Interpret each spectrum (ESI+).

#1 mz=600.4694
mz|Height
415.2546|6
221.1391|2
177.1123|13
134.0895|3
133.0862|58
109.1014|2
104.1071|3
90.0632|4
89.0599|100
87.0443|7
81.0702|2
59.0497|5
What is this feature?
Likely Polidocanol, CCCCCCCCCCCCOCCOCCOCCOCCOCCOCCOCCOCCOCCO or a close isomer (C30H62O10, [M+NH4]+). Class: Organooxygen compounds. Retention time: 344 s.
Chance of each structure for C30H62O10 [M+NH4]+: 0.84 Polidocanol, CCCCCCCCCCCCOCCOCCOCCOCCOCCOCCOCCOCCOCCO; 0.16 something else

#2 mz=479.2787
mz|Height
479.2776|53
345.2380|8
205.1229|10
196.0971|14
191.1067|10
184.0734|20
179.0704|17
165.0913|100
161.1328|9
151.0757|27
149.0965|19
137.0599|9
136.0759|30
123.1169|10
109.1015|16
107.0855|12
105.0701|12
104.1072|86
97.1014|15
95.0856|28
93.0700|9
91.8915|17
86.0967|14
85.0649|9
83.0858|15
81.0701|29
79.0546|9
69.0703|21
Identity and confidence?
Fragments with one fitting formula: 165.0913 C10H13O2+, 136.0759 C8H10NO+, 104.1072 C5H14NO+, 95.0856 C7H11+, 81.0701 C6H9+. Formula: undetermined. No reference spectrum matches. Retention time: 343 s.

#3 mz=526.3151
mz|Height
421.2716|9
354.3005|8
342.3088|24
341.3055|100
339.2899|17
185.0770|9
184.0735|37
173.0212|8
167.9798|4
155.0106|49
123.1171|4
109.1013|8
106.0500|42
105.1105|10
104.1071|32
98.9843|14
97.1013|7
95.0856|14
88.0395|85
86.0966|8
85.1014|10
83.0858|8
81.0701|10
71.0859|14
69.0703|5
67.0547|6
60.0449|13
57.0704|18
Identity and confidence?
Tentatively the lipid LPS 18:0 (C24H48NO9P, [M+H]+). Retention time: 334 s.

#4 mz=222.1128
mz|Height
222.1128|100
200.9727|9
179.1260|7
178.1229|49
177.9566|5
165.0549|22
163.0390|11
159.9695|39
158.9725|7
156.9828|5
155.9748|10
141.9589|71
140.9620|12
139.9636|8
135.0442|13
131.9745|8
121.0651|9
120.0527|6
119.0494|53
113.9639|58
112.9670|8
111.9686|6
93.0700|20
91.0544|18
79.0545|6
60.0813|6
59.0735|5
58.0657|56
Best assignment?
Precursor loses CO2 to 178.1229, C3H9N to 163.0390, C5H7NO3 to 93.0700. Best ion formula, uncertain: C12H16NO3+. Retention time: 335 s.

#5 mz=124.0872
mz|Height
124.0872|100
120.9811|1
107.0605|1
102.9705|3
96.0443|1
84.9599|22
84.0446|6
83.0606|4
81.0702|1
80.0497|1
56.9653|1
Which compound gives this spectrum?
Best ion formula, uncertain: C6H10N3+. This spectrum alone may not be enough to confirm it. Retention time: 339 s.

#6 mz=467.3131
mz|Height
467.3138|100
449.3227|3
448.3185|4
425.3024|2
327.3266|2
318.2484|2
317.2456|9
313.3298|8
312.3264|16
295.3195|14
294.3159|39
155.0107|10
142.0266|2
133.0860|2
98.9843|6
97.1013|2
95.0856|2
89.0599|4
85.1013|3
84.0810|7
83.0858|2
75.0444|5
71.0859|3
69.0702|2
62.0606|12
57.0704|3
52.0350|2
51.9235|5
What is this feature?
Fragments with one fitting formula: 89.0599 C4H9O2+, 84.0810 C5H10N+, 75.0444 C3H7O2+, 62.0606 C2H8NO+, 57.0704 C4H9+. Formula: undetermined. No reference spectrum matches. Retention time: 342 s.

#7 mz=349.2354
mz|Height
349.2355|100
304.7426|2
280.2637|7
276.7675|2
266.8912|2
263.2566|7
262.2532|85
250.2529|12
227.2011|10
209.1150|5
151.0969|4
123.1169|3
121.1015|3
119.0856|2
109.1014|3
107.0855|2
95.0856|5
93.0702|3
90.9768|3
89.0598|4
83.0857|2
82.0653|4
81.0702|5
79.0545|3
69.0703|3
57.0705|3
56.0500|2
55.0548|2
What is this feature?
Best ion formula, uncertain: C19H34NaO4+. This scan alone may not settle the call. Retention time: 338 s.

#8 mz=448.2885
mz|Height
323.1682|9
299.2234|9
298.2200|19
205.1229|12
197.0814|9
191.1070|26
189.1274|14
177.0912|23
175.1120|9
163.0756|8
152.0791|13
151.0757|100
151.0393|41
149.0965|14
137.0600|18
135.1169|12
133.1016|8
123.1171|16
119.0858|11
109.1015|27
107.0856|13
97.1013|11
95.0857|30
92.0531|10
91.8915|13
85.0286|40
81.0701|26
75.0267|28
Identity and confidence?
Likely formula C26H41NO3S ([M+H]+, ion C26H42NO3S+). Retention time: 331 s.
Chance of each structure for C26H41NO3S [M+H]+: 0.16 CSCCNC(=O)C(C)CCCC(C)=CCCC1(C)CCc2cc(O)c(C)c(C)c2O1 (in silico); 0.84 something else

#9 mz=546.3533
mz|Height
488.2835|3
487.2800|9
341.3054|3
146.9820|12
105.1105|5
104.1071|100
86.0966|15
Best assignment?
Likely formula C26H54NO7P ([M+Na]+, ion C26H54NNaO7P+). Class: Glycerophospholipids. Retention time: 337 s.

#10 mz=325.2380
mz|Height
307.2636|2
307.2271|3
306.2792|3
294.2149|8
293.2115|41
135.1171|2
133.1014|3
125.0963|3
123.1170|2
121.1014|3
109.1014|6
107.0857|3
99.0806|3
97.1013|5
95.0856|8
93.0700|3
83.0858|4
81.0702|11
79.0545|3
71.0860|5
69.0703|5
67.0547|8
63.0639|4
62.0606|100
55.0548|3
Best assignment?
Precursor loses CH4O to 293.2115. Ion formula C19H33O4+; adduct and structure open. This scan alone may not settle the call. Much of the strong signal is not assigned to this ion. Retention time: 343 s.

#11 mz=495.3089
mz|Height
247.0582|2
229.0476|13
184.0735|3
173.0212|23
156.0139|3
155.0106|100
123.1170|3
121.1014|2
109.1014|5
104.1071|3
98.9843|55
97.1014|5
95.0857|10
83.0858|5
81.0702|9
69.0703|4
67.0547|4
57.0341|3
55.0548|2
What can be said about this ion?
Likely formula C24H47O8P ([M+H]+, ion C24H48O8P+). Class: Glycerophospholipids. Retention time: 341 s.

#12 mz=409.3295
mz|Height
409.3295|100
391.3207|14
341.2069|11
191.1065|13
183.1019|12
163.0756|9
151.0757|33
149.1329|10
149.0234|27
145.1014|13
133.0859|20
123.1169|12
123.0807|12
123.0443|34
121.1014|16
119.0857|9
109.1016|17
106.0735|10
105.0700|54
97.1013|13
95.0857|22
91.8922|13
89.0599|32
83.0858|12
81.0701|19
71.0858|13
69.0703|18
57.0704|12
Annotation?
Fragments with one fitting formula: 151.0757 C9H11O2+, 123.0443 C7H7O2+, 105.0700 C8H9+, 95.0857 C7H11+, 89.0599 C4H9O2+. Formula: undetermined. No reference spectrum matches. Retention time: 337 s.

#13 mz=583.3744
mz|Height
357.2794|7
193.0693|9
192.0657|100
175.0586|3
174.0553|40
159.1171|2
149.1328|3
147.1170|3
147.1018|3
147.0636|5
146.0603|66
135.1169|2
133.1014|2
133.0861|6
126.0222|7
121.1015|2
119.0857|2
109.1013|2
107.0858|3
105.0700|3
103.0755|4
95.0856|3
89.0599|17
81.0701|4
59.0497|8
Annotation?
Likely formula C34H47NO6 ([M+NH4]+, ion C34H51N2O6+). Class: Steroids and steroid derivatives. Retention time: 330 s.
Chance of each structure for C34H47NO6 [M+NH4]+: 0.13 CC(CCC(=O)O)C1CCC2C3C(O)CC4CC(OC(=O)CC5C(=O)Nc6ccccc65)CCC4(C)C3CCC12C (in silico); 0.07 CC(CCC(=O)O)C1CCC2C3CC(O)C4CC(OC(=O)CC5C(=O)Nc6ccccc65)CCC4(C)C3CCC12C (in silico); 0.80 something else

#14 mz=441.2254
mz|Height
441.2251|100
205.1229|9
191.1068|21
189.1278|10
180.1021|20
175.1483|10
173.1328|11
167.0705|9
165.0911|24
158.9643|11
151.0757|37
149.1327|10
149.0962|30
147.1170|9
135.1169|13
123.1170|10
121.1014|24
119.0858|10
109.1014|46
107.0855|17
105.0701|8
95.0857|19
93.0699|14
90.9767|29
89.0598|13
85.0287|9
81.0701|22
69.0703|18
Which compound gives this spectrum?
Best ion formula, uncertain: C24H34NaO6+. Retention time: 334 s.

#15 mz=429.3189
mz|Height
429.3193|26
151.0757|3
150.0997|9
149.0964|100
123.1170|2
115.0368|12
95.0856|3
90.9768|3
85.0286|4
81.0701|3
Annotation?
Likely formula C22H46O6 ([M+Na]+, ion C22H46NaO6+). This scan alone may not settle the call. Retention time: 339 s.

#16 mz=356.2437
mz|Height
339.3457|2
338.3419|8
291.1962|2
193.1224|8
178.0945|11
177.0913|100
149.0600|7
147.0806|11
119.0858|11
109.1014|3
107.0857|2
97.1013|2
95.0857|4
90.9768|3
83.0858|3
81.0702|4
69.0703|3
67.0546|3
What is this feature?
Likely Piperonyl butoxide, CCCCOCCOCCOCc1cc2c(cc1CCC)OCO2 (C19H30O5, [M+NH4]+). Class: Benzodioxoles. Retention time: 343 s.
Chance of each structure for C19H30O5 [M+NH4]+: 0.88 Piperonyl butoxide, CCCCOCCOCCOCc1cc2c(cc1CCC)OCO2; 0.12 something else

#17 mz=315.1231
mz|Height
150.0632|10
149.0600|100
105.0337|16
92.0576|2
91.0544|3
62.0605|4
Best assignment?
Likely Diethylene glycol dibenzoate, O=C(OCCOCCOC(=O)c1ccccc1)c1ccccc1 (C18H18O5, [M+H]+). Retention time: 335 s.
Chance of each structure for C18H18O5 [M+H]+: 0.84 Diethylene glycol dibenzoate, O=C(OCCOCCOC(=O)c1ccccc1)c1ccccc1; 0.16 something else

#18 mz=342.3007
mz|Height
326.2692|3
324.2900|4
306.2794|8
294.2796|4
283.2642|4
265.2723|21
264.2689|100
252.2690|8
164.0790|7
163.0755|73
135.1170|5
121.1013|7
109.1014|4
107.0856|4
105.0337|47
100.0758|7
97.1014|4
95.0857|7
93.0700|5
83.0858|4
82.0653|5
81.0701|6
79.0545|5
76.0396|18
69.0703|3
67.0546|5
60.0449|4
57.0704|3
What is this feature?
Likely the lipid Cer 20:1;O2 (C20H39NO3, [M+H]+). Retention time: 338 s.

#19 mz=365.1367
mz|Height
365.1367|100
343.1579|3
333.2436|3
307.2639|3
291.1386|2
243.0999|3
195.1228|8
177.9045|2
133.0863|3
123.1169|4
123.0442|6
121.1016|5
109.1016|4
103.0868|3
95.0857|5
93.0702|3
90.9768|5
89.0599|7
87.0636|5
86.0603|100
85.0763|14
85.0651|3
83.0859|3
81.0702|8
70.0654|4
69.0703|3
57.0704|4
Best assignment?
Likely formula C20H22O5 ([M+Na]+, ion C20H22NaO5+). Much of the strong signal is not assigned to this ion. Retention time: 332 s.

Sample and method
Organism: Mus musculus
Acquired on: Q Exactive
Preparation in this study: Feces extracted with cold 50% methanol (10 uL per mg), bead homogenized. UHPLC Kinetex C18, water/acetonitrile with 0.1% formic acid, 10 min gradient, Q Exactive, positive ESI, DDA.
Material: feces
Method: C18 positive mode DDA Q Exactive
Project: Maternal Infant Mouse Antibiotics
